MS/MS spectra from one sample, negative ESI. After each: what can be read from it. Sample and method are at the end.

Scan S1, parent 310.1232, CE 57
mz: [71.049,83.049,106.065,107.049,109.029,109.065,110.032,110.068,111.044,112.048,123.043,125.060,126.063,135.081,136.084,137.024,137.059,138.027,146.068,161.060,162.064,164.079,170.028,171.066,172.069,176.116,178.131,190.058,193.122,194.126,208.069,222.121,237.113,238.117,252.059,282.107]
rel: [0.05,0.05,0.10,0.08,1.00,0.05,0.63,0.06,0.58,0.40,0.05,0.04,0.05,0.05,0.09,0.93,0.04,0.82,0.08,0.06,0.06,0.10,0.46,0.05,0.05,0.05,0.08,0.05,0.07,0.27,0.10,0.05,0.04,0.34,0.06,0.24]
ann: ["C4H7O-","C5H7O-","C7H8N-","C7H7O-","C6H5O2-","C7H9O-",null,null,"C6H7O2-",null,"C7H7O2-","C7H9O2-",null,"C9H11O-",null,"C7H5O3-","C8H9O2-",null,null,"C10H9O2-",null,null,"C7H8NO2S-",null,null,null,null,null,"C12H17O2-",null,null,null,null,"C11H16N3O3-",null,null]
-> [M-H]- of C14H21N3O3S; best candidate, uncertain: tolazamide, Cc1ccc(S(=O)(=O)NC(=O)NN2CCCCCC2)cc1. The spectrum may be mixed. RT = 0.4 min.
Structure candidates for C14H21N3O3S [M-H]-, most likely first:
tolazamide, Cc1ccc(S(=O)(=O)NC(=O)NN2CCCCCC2)cc1 58%
something else 42%

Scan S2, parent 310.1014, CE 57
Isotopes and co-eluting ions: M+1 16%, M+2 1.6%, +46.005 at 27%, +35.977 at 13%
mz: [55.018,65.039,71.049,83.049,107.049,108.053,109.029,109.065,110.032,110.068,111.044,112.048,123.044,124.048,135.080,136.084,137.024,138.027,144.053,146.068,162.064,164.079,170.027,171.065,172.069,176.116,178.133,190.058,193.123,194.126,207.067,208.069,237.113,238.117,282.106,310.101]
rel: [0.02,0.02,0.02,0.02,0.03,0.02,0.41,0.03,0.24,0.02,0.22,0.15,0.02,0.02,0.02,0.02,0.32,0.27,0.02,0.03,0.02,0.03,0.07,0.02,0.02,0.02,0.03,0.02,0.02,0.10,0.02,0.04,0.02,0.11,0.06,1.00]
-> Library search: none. Ranked ion formulas (unconfirmed): C13H16N3O6- (81% of fragment height). Neutral losses: CO to 282.106. RT = 0.4 min

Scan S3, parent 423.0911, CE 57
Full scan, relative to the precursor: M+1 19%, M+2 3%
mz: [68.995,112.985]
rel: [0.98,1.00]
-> Tentative composition C13H24ClO13-. This ion alone may not settle the call. Much of the strong signal is not assigned to this ion. RT = 0.4 min

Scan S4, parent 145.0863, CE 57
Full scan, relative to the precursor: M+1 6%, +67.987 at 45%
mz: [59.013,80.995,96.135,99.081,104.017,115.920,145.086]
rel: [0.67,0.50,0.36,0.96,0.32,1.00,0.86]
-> Tentative composition C7H13O3-. RT = 0.5 min

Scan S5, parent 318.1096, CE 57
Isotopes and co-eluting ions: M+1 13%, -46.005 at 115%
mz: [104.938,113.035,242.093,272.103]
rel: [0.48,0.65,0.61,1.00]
ann: [null,"C4H5N2O2-","C13H12N3O2-","C14H14N3O3-"]
-> Tentative composition C15H16N3O5-. RT = 0.9 min

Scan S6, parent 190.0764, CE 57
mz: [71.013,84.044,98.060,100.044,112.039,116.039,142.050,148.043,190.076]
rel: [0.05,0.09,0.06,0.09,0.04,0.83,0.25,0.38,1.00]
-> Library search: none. No formula scored well. The spectrum may be mixed. RT = 0.9 min

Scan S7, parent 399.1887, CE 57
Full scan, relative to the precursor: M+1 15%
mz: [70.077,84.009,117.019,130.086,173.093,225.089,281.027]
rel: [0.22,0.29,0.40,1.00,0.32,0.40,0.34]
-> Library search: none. Ranked ion formulas (unconfirmed): C17H27N4O7- (76% of fragment height). RT = 1.1 min

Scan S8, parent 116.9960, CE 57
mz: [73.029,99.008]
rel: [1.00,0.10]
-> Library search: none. No formula scored well. The spectrum may be mixed. RT = 1.1 min

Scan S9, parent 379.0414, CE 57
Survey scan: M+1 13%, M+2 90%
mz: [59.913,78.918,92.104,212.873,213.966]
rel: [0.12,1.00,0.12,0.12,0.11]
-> Reads as inorganic or metal-containing ion. RT = 1.3 min

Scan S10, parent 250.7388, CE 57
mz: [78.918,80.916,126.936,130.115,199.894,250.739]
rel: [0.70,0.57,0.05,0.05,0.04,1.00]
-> Reads as inorganic or metal-containing ion. RT = 1.3 min

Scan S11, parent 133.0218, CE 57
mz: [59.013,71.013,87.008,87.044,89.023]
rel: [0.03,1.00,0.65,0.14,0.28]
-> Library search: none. No formula scored well. The spectrum may be mixed. RT = 1.5 min

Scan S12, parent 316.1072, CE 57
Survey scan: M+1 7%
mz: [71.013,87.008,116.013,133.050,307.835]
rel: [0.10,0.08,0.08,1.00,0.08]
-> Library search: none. Ranked ion formulas (unconfirmed): C10H22NO8S- (87% of fragment height). RT = 1.5 min

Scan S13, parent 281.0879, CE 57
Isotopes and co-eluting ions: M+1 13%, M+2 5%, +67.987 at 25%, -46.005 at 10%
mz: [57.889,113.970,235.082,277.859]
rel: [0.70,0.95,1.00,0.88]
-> Tentative composition C11H13N4O5-. Much of the strong signal is not assigned to this ion. RT = 1.8 min

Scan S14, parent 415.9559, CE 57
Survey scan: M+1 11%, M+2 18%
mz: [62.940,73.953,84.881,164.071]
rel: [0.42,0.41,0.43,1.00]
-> Reads as inorganic or metal-containing ion. RT = 2.3 min

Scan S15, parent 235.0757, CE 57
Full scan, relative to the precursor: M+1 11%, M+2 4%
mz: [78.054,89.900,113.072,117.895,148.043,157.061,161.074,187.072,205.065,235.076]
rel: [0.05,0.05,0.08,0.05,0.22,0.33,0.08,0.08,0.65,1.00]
ann: [null,null,"C5H9N2O-",null,"C5H10NO2S-","C6H9N2O3-","C6H13N2OS-","C7H11N2O4-","C7H13N2O3S-","C8H15N2O4S- precursor"]
-> Tentatively Serylmethionine, CSCCC(NC(=O)C(N)CO)C(=O)O or a related isomer (C8H16N2O4S, [M-H]-). Likely class: Carboxylic acids and derivatives. RT = 2.7 min.
Structure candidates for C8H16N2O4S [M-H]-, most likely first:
Serylmethionine, CSCCC(NC(=O)C(N)CO)C(=O)O 70%
something else 30%

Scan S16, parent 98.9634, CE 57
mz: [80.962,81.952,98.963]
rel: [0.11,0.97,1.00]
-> Reads as inorganic or metal-containing ion. The spectrum may be mixed. RT = 3.1 min

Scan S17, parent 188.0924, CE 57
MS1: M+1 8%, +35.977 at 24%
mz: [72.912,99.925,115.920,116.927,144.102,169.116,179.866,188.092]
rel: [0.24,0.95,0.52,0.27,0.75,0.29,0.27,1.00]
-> Tentative composition C8H14NO4-. The call may need more than this one scan. Much of the strong signal is not assigned to this ion. RT = 3.1 min

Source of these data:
Acquired on: Thermo Q Exactive HF hybrid Orbitrap
Run type: pooled QC
This injection: sample source: bacterial growth media; factor: Pool; chromatography: HILIC; ACQUITY UPLC BEH Amide (150 x 2.1mm,1.7um); material: Media
Title: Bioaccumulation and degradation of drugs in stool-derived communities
